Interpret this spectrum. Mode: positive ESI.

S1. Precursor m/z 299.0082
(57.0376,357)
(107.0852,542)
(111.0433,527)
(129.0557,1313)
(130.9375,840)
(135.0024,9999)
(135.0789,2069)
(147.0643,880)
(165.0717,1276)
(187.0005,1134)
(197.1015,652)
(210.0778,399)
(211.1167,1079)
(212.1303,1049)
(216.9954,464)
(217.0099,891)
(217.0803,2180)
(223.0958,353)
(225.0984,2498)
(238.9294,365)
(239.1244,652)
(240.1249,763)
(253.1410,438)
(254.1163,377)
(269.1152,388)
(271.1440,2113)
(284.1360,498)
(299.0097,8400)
Low-mass fragments fit 129.0557 C6H9O3+. Formula: undetermined. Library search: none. Observed at 0.4 min.

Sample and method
Sample origin: Homo sapiens
Material: plasma
Method: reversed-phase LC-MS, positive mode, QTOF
Treatment: peak exercise
Clinical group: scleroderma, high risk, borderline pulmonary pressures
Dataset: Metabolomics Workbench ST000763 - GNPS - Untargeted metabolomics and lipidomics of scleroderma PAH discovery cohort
Keywords: Metabolomics Workbench, ST000763, MS analysis
MassIVE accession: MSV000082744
